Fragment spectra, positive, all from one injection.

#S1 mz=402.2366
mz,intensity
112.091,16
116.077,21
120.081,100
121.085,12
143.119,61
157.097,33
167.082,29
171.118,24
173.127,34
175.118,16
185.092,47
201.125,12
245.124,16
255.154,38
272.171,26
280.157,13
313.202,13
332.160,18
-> By mass alone: 143.119 C7H15N2O+, 120.081 C8H10N+. Possible markers: 120.081 (phenylalanine immonium). Elutes at 3.7 min.

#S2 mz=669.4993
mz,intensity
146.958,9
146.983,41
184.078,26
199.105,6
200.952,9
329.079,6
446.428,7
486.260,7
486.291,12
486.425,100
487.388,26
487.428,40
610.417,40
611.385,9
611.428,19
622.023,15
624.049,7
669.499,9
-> Likely formula C35H71N2O6P ([M+Na]+, ion C35H71N2NaO6P+). Likely class: Sphingolipids. This scan alone may not settle the call. Confidence 0.85. Elutes at 7.4 min.

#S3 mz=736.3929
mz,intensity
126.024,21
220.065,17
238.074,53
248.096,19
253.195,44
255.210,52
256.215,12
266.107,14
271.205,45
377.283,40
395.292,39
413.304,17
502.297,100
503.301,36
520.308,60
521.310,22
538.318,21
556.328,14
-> Likely formula C35H61NO13S ([M+H]+, ion C35H62NO13S+). Likely class: Steroids and steroid derivatives. Confidence 0.82. Elutes at 4.1 min.

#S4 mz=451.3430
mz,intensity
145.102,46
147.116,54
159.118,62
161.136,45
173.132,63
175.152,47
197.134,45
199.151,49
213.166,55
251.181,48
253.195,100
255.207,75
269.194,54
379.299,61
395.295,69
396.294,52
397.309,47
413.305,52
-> Ion formula C27H47O5+; adduct and structure open. Elutes at 5.2 min.

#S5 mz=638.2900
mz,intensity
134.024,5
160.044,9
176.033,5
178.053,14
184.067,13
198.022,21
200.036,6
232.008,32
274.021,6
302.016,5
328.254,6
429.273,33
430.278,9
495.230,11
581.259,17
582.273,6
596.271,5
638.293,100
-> No annotation. Elutes at 6.2 min.

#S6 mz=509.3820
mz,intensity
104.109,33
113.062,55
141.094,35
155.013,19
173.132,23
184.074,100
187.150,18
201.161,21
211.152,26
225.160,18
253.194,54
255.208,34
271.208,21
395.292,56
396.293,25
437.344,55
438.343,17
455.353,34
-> Neutral losses: 3 H2O to 455.353. Elutes at 6.2 min.

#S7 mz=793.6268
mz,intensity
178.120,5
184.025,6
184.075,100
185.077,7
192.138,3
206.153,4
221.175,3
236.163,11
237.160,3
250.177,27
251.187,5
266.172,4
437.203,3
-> Tentatively the lipid SM 41:5;O2 (C46H85N2O6P, [M+H]+). Confidence 0.63. Elutes at 7.7 min.

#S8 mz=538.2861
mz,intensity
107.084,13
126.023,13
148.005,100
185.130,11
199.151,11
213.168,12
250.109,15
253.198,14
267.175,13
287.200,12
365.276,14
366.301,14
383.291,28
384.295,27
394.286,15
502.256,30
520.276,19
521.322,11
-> Neutral losses: H2O to 520.276. Elutes at 4.1 min.

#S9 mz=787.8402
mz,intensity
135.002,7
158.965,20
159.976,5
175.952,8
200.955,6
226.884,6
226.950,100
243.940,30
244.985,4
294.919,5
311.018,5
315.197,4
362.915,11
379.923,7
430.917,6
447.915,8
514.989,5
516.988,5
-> Reads as salt cluster ion (C10NO13F15Na7+). Confidence 0.51. Elutes at 12.0 min.

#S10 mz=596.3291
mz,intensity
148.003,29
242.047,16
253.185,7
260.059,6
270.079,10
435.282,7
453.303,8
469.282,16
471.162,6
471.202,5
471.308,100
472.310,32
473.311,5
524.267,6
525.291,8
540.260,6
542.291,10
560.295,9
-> Candidate ion formulas, none certain: C31H50NO8S+ (92% of fragment height). Elutes at 3.9 min.

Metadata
Source given for the study: animalia
Instrument: maXis
Preparation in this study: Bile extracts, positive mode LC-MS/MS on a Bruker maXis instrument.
Material: bile
Method: positive mode LC-MS/MS, maXis
Study: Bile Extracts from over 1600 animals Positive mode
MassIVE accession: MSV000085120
